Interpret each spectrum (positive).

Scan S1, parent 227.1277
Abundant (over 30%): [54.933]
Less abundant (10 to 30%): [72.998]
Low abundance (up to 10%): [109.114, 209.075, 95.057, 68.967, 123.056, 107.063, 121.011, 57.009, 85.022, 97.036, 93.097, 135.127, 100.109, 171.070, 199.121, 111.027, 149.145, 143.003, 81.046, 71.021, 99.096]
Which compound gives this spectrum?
Ion formula C12H19O4+; adduct and structure open. This scan alone may not settle the call. Some main peaks are unassigned, so the spectrum may be mixed. RT 13.4 min.

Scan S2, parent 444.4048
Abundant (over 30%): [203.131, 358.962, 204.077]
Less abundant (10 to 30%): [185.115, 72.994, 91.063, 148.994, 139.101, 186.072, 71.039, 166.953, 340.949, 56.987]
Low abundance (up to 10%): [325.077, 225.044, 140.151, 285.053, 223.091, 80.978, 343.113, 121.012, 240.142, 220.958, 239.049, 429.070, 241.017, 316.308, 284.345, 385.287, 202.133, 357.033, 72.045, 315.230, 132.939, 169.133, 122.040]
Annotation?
Tentative composition C26H54NO4+. Some main peaks are unassigned, so the spectrum may be mixed. RT 13.4 min.

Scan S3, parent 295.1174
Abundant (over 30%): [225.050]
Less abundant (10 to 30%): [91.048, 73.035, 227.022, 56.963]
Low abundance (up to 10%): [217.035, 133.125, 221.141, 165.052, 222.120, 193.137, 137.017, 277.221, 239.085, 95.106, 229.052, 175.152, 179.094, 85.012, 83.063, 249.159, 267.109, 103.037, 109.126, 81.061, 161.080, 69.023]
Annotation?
Likely siloxane background ion. This scan alone may not settle the call. RT 13.4 min.

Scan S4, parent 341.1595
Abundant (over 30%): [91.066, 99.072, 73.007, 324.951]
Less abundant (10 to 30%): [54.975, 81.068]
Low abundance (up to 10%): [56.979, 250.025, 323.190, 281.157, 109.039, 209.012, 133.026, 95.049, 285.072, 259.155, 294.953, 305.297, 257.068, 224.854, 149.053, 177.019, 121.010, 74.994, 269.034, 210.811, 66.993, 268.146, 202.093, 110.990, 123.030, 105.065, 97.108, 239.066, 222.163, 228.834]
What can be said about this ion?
Tentative composition C17H25O7+. This ion alone may not settle the call. Some main peaks are unassigned, so the spectrum may be mixed. RT 13.4 min.

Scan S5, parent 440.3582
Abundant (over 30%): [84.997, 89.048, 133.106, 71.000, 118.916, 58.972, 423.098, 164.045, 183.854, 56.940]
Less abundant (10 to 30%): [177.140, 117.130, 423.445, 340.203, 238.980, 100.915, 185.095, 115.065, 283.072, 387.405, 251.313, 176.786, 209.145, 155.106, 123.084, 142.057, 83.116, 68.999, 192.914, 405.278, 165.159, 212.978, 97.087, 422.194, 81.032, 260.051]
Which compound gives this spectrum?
No formula scored well. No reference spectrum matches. RT 13.4 min.

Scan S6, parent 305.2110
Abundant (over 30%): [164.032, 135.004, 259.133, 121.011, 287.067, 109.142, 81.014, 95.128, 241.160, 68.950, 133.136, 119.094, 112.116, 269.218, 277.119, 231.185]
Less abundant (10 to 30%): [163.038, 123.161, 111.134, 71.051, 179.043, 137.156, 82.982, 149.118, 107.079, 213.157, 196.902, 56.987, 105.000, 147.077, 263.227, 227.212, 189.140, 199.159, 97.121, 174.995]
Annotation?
Tentative composition C19H29O3+. Some main peaks are unassigned, so the spectrum may be mixed. RT 13.4 min.

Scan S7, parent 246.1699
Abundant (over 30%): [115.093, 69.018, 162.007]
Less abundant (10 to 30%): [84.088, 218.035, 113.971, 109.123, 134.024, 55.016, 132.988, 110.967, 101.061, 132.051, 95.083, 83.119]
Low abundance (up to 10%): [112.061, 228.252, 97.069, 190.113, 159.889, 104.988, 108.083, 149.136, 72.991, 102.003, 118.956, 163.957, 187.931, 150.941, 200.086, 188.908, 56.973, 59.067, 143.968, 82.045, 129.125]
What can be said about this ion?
Tentative composition C12H24NO4+. Some main peaks are unassigned, so the spectrum may be mixed. RT 13.4 min.

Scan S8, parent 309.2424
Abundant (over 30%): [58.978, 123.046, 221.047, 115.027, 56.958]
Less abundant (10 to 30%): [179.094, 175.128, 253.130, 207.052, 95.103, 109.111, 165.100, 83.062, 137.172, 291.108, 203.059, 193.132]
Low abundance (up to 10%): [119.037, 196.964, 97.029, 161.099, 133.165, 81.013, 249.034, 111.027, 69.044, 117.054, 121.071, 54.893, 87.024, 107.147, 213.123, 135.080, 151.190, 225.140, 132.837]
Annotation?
No formula scored well. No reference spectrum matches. RT 13.4 min.

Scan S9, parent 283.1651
Abundant (over 30%): [142.085 [C7H12NO2+], 88.038]
Less abundant (10 to 30%): [54.924]
What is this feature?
Tentative composition C14H23N2O4+. This scan alone may not settle the call. RT 13.4 min.

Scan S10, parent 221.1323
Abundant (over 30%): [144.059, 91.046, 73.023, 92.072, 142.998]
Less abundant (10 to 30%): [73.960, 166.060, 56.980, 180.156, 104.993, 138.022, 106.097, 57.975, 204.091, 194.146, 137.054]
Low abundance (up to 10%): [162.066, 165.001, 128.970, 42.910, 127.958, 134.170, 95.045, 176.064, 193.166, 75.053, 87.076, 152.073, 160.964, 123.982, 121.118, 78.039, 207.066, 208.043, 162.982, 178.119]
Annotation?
No formula scored well. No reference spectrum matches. RT 13.4 min.

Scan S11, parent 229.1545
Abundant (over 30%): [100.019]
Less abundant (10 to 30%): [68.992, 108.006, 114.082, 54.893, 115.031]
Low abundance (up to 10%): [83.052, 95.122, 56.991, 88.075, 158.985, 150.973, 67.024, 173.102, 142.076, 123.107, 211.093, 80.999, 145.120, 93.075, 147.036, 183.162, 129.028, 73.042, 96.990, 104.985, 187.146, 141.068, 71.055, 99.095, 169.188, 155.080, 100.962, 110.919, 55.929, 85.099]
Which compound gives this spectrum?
Tentative composition C11H21N2O3+. This scan alone may not settle the call. RT 13.4 min.

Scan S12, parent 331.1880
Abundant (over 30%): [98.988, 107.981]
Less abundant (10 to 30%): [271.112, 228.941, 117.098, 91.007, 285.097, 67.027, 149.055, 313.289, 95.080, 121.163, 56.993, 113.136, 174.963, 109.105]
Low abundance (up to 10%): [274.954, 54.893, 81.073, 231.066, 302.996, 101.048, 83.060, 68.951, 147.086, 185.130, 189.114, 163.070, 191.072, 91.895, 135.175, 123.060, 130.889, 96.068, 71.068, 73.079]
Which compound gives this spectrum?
Tentative composition C18H28NaO4+. RT 13.4 min.

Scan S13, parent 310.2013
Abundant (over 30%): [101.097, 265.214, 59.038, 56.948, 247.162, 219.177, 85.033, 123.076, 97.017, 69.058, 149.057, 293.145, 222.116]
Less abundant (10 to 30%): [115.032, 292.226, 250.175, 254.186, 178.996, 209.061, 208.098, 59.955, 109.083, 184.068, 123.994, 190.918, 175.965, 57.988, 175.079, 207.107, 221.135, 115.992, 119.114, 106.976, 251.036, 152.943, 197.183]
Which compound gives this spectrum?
Tentative composition C17H28NO4+. Some main peaks are unassigned, so the spectrum may be mixed. RT 13.4 min.

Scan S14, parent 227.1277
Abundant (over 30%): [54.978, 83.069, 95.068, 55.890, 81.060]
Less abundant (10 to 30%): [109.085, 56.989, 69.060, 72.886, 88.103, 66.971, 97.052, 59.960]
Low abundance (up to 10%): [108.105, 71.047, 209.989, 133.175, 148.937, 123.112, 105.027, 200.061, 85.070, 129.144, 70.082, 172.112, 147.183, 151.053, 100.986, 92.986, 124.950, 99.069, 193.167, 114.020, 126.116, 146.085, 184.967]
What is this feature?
Ion formula C12H19O4+; adduct and structure open. This scan alone may not settle the call. Some main peaks are unassigned, so the spectrum may be mixed. RT 13.4 min.

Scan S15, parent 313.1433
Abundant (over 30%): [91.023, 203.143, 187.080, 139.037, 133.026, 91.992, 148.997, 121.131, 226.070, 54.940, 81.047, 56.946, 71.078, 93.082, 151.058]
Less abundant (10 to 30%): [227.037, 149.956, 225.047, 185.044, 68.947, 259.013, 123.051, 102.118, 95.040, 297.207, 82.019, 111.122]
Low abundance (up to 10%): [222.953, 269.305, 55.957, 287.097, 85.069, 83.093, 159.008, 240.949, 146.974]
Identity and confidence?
Tentative composition C19H21O4+. This scan alone may not settle the call. Some main peaks are unassigned, so the spectrum may be mixed. RT 13.4 min.

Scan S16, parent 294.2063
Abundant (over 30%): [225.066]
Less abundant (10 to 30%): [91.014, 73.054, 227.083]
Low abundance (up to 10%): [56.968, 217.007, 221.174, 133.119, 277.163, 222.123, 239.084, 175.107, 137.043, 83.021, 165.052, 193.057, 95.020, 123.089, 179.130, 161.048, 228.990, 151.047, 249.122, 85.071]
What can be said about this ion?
Tentative composition C17H28NO3+. Some main peaks are unassigned, so the spectrum may be mixed. RT 13.4 min.

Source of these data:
Sample origin: Homo sapiens
Acquired on: Orbitrap Eclipse
Material: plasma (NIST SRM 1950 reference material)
Method: MS/MS in quadrupole linear ion trap
Study: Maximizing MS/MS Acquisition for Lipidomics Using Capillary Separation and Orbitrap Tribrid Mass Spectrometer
Tags: lipidomics, nanoLC, tribrid instrument
